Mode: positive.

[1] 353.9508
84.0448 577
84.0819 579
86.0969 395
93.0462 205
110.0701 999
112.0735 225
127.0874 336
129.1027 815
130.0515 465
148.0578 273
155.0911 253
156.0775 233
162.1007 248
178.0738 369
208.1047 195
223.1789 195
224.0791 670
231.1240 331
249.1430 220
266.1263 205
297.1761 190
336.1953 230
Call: By mass alone: 129.1027 C6H13N2O+, 127.0874 C6H11N2O+, 86.0969 C5H12N+, 84.0448 C4H6NO+. No confident formula. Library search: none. RT = 2.2 min

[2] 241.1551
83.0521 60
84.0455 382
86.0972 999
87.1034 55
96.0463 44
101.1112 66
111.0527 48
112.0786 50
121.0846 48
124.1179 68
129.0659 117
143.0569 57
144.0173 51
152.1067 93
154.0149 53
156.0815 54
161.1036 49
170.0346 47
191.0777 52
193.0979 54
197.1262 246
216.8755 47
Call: Best ion formula, uncertain: C12H21N2O3+. RT = 2.4 min.
Peak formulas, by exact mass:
  86.0972 C5H12N+ (loss of C7H9NO3)
  129.0659 C5H9N2O2+ (loss of C7H12O)
  152.1067 C9H14NO+ (loss of C3H7NO2)
  156.0815 C11H10N+ (loss of CH11NO3)
  193.0979 C10H13N2O2+ (loss of C2H8O)

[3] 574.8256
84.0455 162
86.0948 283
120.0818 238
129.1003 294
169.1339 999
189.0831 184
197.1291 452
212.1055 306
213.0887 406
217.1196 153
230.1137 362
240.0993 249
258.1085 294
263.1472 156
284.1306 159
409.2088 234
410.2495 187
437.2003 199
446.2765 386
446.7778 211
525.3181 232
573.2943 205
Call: By mass alone: 169.1339 C9H17N2O+. No confident formula. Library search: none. RT = 2.5 min

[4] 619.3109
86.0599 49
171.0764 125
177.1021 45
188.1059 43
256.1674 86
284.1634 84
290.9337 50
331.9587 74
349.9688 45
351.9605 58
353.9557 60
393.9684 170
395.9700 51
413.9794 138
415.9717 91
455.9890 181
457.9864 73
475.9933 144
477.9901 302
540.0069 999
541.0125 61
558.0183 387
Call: Best ion formula, uncertain: C29H43N6O9+. A better scan would help confirm this. Some main peaks are unassigned, so the spectrum may be mixed. RT = 2.6 min

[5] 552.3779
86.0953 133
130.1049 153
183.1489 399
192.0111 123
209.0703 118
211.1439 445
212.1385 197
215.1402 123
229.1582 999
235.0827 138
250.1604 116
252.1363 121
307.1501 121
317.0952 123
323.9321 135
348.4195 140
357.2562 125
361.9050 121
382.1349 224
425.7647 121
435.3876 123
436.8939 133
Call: Best ion formula, uncertain: C28H50N5O6+. A better scan would help confirm this. RT = 3.1 min.
Peak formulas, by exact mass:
  183.1489 C10H19N2O+
  209.0703 C13H9N2O+
  211.1439 C11H19N2O2+
  212.1385 C10H18N3O2+
  215.1402 C10H19N2O3+
  229.1582 C16H21O+
  235.0827 C10H11N4O3+
  250.1604 C18H20N+

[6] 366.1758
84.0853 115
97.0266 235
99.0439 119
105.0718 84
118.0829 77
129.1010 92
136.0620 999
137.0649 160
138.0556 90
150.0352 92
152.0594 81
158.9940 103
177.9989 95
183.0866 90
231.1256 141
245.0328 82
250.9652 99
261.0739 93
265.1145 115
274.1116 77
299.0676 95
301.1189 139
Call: Best ion formula, uncertain: C16H24N5O5+. A better scan would help confirm this. RT = 3.2 min.
Peak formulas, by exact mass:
  97.0266 C3H3N3O+•
  99.0439 C5H7O2+
  136.0620 C5H6N5+
  138.0556 C7H8NO2+
  183.0866 C7H11N4O2+ (loss of C9H13NO3)
  231.1256 C14H17NO2+•

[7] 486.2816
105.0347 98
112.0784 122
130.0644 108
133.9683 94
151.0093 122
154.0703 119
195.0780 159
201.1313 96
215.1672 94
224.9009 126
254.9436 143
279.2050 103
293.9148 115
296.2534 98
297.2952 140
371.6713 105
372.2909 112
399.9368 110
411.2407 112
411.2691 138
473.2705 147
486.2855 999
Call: Best ion formula, uncertain: C26H41NNaO6+. Another ion of the same compound would help confirm this. RT = 3.9 min

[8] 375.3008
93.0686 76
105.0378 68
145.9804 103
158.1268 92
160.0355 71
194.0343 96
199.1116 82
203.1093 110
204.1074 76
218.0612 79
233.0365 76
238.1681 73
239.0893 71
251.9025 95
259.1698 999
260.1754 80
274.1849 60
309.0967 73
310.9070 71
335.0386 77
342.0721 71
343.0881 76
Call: Best ion formula, uncertain: C23H39N2O2+. RT = 4.3 min.
Peak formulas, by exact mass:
  199.1116 C14H15O+ (loss of C9H24N2O)
  259.1698 C17H23O2+ (loss of C6H16N2)

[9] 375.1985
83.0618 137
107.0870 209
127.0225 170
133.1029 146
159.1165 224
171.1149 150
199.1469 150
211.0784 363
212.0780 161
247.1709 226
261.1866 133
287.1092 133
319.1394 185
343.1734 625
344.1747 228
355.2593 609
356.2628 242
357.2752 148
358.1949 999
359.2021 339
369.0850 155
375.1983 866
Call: Neutral losses: CH4O to 343.1734. By mass alone: 159.1165 C12H15+. No confident formula. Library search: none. RT = 5.7 min

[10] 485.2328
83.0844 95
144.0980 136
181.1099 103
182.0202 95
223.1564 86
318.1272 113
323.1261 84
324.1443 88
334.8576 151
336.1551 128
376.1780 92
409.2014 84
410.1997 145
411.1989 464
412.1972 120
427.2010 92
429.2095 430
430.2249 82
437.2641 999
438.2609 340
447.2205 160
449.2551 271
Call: Best ion formula, uncertain: C26H35FNaO6+. A better scan would help confirm this. Some main peaks are unassigned, so the spectrum may be mixed. RT = 6.0 min

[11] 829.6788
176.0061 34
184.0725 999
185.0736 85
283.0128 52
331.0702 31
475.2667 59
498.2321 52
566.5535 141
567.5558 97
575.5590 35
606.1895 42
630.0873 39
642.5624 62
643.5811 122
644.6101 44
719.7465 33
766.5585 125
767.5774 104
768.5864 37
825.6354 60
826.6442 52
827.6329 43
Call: Best ion formula, uncertain: C47H94N2O7P+. RT = 6.3 min.
Peak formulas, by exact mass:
  184.0725 C5H15NO4P+
  566.5535 C36H72NO3+
  643.5811 C39H80O4P+ (loss of C8H14N2O3)

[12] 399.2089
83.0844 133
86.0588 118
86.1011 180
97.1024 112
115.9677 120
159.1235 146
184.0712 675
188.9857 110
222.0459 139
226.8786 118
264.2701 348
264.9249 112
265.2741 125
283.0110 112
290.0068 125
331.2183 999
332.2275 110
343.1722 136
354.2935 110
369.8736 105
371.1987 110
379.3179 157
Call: By mass alone: 159.1235 C6H15N4O+. No confident formula. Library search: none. RT = 6.8 min

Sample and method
Source: Bacteroides fragilis
MS platform: maXis
Sample: strain: Bacteroides fragilis 3_1_12; extract: methanol; material: bacterial culture; time: 72 h anaerobic incubation; method: polar C18 reverse phase, positive ESI, maXis Q-ToF; medium: fecal culture medium with bile salts
Title: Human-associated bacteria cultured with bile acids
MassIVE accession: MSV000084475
